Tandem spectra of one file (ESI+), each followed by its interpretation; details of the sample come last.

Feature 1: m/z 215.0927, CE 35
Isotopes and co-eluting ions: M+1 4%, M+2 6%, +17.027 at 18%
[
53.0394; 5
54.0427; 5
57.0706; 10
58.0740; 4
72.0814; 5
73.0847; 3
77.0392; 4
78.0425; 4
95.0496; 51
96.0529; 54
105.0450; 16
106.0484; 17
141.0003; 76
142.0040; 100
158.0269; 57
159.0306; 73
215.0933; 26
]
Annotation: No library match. Formula: undetermined. Losses from the precursor: C4H8 to 159.0306. Small ions: 105.0450 C6H5N2+, 95.0496 C6H7O+. RT = 10.7 min

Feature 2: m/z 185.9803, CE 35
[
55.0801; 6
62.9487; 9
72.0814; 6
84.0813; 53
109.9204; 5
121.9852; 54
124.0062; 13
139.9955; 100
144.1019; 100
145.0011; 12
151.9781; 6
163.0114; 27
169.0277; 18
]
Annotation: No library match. Formula: undetermined. The spectrum may be mixed. RT = 10.9 min

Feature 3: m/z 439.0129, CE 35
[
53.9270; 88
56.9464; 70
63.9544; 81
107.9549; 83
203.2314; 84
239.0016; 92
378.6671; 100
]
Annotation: Likely inorganic or metal-containing ion. Confidence 0.65. RT = 10.9 min

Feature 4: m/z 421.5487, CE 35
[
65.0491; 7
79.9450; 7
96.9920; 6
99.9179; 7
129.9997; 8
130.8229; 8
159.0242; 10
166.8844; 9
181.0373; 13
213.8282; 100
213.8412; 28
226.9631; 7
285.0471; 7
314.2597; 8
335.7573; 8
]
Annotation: Likely inorganic or metal-containing ion. Confidence 0.65. RT = 10.9 min

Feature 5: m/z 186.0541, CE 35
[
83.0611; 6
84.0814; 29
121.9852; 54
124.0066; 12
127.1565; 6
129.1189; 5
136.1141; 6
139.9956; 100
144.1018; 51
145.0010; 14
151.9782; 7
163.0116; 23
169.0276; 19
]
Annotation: Composition C3H12N3O4S+; not identified further. This ion alone may not settle the call. Some main peaks are unassigned, so the spectrum may be mixed. The spectrum may be mixed. RT = 11.0 min

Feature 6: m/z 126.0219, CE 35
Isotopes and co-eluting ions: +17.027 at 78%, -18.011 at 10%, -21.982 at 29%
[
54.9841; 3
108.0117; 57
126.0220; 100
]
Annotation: C2H8NO3S+; most likely C2H7NO3S as [M+H]+. No structure assigned. This scan alone may not settle the call. Confidence 0.80. RT = 11.0 min.
Peaks:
- m/z 108.0117 C2H6NO2S+ loss of H2O
- m/z 126.0220 C2H8NO3S+ precursor
Ranked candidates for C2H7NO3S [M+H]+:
- Taurine, NCCS(=O)(=O)O 0.19
- other 0.81

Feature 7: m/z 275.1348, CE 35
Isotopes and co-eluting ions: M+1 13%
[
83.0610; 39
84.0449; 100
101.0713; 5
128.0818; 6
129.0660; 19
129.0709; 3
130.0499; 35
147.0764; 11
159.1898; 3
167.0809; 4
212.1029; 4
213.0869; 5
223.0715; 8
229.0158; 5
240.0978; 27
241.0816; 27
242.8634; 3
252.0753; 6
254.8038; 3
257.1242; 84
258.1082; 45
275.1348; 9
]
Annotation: [M+H]+ of C10H18N4O5; a weak lead is H-Gln-Gln-OH, NC(=O)CCC(N)C(=O)NC(CCC(N)=O)C(=O)O or something close to it. Class: Carboxylic acids and derivatives. Confidence 0.50. RT = 11.1 min.
Peaks:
- m/z 83.0610 C4H7N2+
- m/z 84.0449 C4H6NO+
- m/z 101.0713 C4H9N2O+
- m/z 128.0818 C5H10N3O+
- m/z 129.0660 C5H9N2O2+
- m/z 130.0499 C5H8NO3+
- m/z 147.0764 C5H11N2O3+
- m/z 212.1029 C9H14N3O3+ loss of CH5NO2
- m/z 213.0869 C9H13N2O4+ loss of CH6N2O
- m/z 240.0978 C10H14N3O4+ loss of H2O + NH3
- m/z 257.1242 C10H17N4O4+ loss of H2O
- m/z 258.1082 C10H16N3O5+ loss of NH3
- m/z 275.1348 C10H19N4O5+ precursor
Ranked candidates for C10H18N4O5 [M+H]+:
- H-Gln-Gln-OH, NC(=O)CCC(N)C(=O)NC(CCC(N)=O)C(=O)O 0.42
- other 0.58

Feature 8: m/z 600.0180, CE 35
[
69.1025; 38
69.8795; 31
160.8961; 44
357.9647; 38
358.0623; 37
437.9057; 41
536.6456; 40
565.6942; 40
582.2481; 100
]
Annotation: Likely inorganic or metal-containing ion. Confidence 0.65. RT = 11.1 min

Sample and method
Instrument: Q Exactive
Study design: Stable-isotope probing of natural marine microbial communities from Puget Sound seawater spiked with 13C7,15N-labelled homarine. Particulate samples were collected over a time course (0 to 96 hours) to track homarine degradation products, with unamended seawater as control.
Setting: Puget Sound seawater, 8 m depth, summer
Method: HILIC positive mode DDA
Treatment: 13C7,15N-labelled homarine
Material: marine particulate matter on filter
Latitude and longitude as deposited: 48.15 N, 123.01 W
Time: 96 hours
Dose: 90 nM
Dataset: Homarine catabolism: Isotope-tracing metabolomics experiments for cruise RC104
